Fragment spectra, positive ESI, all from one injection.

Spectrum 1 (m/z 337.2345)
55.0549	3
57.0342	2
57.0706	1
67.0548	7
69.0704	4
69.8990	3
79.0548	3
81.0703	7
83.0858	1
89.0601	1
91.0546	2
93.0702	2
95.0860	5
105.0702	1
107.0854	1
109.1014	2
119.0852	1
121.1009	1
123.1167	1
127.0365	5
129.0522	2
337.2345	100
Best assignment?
C18H34NaO4+; most likely C18H34O4 as [M+Na]+. No structure assigned. Estimated probability 0.82. RT = 2.8 min

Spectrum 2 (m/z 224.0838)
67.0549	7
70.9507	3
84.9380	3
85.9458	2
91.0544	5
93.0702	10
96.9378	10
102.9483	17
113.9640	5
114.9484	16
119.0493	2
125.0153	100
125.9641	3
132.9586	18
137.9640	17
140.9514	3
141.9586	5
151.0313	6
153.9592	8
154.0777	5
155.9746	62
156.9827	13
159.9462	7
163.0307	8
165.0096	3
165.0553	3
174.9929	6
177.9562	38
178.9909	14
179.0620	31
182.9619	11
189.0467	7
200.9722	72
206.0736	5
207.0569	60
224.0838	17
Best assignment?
Precursor loses NH3 to 207.0569, CH3NO to 179.0620. Ion formula C12H15ClNO+; adduct and structure open. A better scan would help confirm this. Much of the strong signal is not assigned to this ion. RT = 2.7 min

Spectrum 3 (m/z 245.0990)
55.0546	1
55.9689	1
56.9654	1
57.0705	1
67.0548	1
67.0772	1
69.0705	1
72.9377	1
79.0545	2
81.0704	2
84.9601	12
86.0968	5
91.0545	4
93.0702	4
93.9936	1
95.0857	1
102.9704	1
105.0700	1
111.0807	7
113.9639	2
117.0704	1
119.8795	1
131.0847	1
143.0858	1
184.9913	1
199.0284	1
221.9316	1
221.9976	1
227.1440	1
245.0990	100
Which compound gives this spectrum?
Low-mass fragments fit 143.0858 C11H11+, 105.0700 C8H9+, 93.0702 C7H9+, 91.0545 C7H7+, 81.0704 C6H9+, 79.0545 C6H7+, 69.0705 C5H9+, 67.0548 C5H7+. RT = 2.2 min

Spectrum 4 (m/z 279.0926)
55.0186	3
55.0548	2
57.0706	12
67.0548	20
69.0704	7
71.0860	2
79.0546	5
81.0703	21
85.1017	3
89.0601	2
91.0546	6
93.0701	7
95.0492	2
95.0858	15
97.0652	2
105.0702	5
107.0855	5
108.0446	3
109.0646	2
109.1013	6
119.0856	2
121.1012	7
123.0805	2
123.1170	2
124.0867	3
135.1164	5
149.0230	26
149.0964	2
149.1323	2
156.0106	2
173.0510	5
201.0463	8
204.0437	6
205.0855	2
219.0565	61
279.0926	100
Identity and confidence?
Precursor loses C6H6 to 201.0463. Tentative composition C18H16OP+. RT = 2.6 min

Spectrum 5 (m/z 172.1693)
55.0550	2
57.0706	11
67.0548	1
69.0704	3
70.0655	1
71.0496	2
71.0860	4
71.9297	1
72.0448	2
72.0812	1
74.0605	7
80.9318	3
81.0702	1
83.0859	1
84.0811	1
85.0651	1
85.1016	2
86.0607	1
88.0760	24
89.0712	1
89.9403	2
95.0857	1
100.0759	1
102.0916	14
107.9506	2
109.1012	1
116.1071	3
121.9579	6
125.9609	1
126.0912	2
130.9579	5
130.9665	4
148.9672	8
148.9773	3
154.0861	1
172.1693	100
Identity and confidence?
Precursor loses C4H8 to 116.1071. Likely Decanamide, CCCCCCCCCC(N)=O (C10H21NO, [M+H]+). Estimated probability 0.70. RT = 2.7 min.
Ranked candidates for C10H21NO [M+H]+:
Decanamide, CCCCCCCCCC(N)=O, p=0.70
not listed, p=0.30

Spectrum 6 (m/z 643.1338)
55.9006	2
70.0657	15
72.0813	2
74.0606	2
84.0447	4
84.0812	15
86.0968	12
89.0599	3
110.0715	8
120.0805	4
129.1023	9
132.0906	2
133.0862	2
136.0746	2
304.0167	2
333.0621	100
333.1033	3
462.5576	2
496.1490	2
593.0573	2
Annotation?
Low-mass fragments fit 129.1023 C6H13N2O+, 110.0715 C5H8N3+, 86.0968 C5H12N+, 84.0812 C5H10N+, 70.0657 C4H8N+. RT = 2.4 min

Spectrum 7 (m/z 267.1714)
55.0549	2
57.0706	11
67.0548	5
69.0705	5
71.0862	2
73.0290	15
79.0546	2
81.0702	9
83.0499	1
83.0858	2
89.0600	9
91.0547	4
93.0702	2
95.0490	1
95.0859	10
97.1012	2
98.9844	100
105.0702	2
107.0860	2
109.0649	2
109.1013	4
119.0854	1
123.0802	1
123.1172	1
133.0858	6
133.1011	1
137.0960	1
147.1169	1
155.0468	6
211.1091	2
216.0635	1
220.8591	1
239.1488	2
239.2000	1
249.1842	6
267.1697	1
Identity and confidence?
Low-mass fragments fit 95.0859 C7H11+, 89.0600 C4H9O2+, 81.0702 C6H9+, 73.0290 C3H5O2+, 69.0705 C5H9+, 67.0548 C5H7+, 57.0706 C4H9+. Candidate ion formulas, none certain: C12H28O4P+ (93% of fragment height). Top candidate: [M+H]+ of C12H27O4P. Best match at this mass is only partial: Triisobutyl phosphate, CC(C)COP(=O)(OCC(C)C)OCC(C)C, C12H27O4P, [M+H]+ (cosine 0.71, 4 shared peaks). RT = 2.9 min

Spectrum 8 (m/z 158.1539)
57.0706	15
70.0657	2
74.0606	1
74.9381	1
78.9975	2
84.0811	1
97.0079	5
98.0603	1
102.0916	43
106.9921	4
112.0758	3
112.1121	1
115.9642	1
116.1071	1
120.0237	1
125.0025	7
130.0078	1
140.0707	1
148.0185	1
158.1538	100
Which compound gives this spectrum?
Precursor loses C4H8 to 102.0916. C9H20NO+; most likely C9H19NO as [M+H]+. No structure assigned. A better scan would help confirm this. Estimated probability 0.91. RT = 2.6 min

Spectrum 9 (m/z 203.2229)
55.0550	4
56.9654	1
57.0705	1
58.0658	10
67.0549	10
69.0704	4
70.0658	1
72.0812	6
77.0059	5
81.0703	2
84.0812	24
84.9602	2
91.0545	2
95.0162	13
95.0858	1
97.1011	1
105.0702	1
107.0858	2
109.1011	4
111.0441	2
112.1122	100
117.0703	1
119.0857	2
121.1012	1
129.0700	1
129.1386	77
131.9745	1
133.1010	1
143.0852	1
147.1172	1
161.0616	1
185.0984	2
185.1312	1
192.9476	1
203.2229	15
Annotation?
Ion formula C10H27N4+; adduct and structure open. RT = 2.1 min

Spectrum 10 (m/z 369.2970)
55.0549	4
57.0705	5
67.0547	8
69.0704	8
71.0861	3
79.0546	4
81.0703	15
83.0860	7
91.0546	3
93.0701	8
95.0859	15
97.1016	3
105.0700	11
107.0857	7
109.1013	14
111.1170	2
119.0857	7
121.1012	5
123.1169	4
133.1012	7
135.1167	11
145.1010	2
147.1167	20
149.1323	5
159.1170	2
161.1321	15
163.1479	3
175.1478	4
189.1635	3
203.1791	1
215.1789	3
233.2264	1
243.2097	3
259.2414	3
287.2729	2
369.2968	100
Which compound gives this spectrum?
Low-mass fragments fit 161.1321 C12H17+, 147.1167 C11H15+, 135.1167 C10H15+, 109.1013 C8H13+, 105.0700 C8H9+, 95.0859 C7H11+, 81.0703 C6H9+, 67.0547 C5H7+. Candidate ion formulas, none certain: C20H42NaO4+ (100% of fragment height). RT = 2.0 min

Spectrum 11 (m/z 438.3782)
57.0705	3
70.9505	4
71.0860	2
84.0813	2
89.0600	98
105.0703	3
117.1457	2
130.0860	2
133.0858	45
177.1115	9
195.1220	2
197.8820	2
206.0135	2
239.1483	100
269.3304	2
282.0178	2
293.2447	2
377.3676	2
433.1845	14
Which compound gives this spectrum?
C23H52NO6+; most likely C23H48O6 as [M+NH4]+. No structure assigned. Class: Organooxygen compounds. Estimated probability 0.85. RT = 2.5 min.
Ranked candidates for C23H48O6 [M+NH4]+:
CCCCCCCCCCCC(C)OCCOCCOCCOCCOCCO (in silico), p=0.12
2-[2-[2-[2-(2-tridecoxyethoxy)ethoxy]ethoxy]ethoxy]ethanol, CCCCCCCCCCCCCOCCOCCOCCOCCOCCO, p=0.09
not listed, p=0.79

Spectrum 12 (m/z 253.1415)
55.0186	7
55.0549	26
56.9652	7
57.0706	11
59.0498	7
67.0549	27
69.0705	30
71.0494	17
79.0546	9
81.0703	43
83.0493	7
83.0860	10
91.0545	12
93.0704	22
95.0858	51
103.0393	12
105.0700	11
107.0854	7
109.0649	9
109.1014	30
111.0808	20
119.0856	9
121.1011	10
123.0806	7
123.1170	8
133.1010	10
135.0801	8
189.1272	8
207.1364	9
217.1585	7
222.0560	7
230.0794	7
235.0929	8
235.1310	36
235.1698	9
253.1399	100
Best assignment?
Precursor loses H2O to 235.1310, CH2O2 to 207.1364, CH2O2 + H2O to 189.1272, C5H8O4 to 121.1011. Tentative composition C12H22NaO4+. The call may need more than this one scan. Estimated probability 0.68. RT = 2.4 min

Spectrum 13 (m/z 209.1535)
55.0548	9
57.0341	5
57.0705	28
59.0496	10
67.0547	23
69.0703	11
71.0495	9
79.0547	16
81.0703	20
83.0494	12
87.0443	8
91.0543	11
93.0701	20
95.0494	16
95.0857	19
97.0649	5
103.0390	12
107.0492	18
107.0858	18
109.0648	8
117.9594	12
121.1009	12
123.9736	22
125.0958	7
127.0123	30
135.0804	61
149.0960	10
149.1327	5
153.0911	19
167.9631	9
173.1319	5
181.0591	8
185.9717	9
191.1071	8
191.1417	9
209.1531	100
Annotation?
Precursor loses C4H8 to 153.0911. C13H21O2+; most likely C13H20O2 as [M+H]+. No structure assigned. Estimated probability 0.82. RT = 2.5 min

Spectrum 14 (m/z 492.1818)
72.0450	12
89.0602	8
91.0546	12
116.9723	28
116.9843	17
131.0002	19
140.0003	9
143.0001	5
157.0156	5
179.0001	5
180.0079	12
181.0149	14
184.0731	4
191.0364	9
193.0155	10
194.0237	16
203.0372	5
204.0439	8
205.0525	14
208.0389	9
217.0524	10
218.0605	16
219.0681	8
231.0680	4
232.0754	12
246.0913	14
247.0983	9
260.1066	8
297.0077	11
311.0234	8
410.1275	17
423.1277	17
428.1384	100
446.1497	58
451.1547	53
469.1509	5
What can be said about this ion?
Low-mass fragments fit 91.0546 C7H7+, 89.0602 C4H9O2+, 72.0450 C3H6NO+. RT = 2.9 min

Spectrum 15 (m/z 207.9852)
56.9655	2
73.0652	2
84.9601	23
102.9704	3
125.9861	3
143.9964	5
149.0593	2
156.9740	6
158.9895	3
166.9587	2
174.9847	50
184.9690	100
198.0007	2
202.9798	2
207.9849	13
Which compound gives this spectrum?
Likely inorganic or metal-containing ion. Estimated probability 0.80. RT = 2.3 min

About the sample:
Mass spectrometer: q-exactive plus
This injection: run type: blank
Study: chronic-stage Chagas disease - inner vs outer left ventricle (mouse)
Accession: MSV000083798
